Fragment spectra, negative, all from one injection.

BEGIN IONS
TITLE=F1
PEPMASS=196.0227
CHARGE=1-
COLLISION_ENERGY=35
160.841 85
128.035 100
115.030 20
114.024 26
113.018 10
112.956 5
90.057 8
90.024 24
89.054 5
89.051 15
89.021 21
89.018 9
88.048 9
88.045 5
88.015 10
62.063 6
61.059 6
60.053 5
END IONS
Ion formula probably C6H7NNaO5-. Another ion of the same compound would help confirm this. Some main peaks are unassigned, so the spectrum may be mixed. The spectrum may be mixed. Elutes at 1.7 min.

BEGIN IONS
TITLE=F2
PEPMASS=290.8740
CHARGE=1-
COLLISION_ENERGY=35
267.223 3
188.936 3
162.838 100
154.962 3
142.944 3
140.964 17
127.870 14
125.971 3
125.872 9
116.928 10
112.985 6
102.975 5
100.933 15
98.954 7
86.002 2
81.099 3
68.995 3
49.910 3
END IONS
Reads as inorganic or metal-containing ion. Estimated probability 0.80. Elutes at 1.7 min.

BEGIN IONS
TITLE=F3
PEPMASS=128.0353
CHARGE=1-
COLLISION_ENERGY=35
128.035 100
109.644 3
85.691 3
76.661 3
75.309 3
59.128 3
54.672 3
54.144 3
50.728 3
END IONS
The ion is C5H6NO3-. This scan alone may not settle the call. Elutes at 1.7 min.

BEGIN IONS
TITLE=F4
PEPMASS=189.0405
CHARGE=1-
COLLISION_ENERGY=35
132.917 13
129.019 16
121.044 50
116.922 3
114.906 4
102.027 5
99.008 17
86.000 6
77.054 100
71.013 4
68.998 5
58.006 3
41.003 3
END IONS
The ion is C7H9O6-. Some main peaks are unassigned, so the spectrum may be mixed. The spectrum may be mixed. Elutes at 1.8 min.

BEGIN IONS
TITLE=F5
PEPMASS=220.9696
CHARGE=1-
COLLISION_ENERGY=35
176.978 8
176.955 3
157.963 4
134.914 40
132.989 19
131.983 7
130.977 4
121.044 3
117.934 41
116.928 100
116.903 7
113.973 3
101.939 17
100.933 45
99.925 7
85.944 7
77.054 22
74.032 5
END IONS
Reads as inorganic or metal-containing ion. Estimated probability 0.80. Elutes at 1.8 min.

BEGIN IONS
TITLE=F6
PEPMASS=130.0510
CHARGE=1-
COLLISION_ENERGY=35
130.050 3 precursor
88.040 100 C3H6NO2- (C2H2O lost)
61.988 5
41.998 3
40.019 2
END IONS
[M-H]- of C5H9NO3; a weak lead is N-acetylalanine, CC(=O)NC(C)C(=O)O or something close to it. Class: Carboxylic acids and derivatives. Estimated probability 0.68. Elutes at 2.0 min.
Structure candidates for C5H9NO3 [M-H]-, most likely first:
N-acetylalanine, CC(=O)NC(C)C(=O)O: 0.40
something else: 0.60

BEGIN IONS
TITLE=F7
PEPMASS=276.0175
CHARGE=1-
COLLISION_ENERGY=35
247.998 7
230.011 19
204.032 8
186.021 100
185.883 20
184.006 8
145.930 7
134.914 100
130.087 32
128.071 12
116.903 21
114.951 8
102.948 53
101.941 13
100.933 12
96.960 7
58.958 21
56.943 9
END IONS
Reads as inorganic or metal-containing ion. Estimated probability 0.80. Elutes at 2.1 min.

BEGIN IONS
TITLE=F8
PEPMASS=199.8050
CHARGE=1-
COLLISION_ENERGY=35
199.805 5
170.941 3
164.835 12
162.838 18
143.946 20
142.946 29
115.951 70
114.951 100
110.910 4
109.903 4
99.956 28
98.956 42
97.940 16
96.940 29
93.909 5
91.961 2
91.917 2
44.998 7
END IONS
Reads as inorganic or metal-containing ion. Estimated probability 0.80. The spectrum may be mixed. Elutes at 2.2 min.

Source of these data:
Organism or sample type: Homo sapiens
Acquired on: Thermo Orbitrap Fusion Lumos Tribrid
This injection: material: bone marrow serum; method: reversed-phase negative; treatment: CD19 CAR T cell therapy; time: day 28 after CAR T infusion; clinical group: leukemia, long-term responder to CD19 CAR T therapy; outcome: Long-term responders
Study: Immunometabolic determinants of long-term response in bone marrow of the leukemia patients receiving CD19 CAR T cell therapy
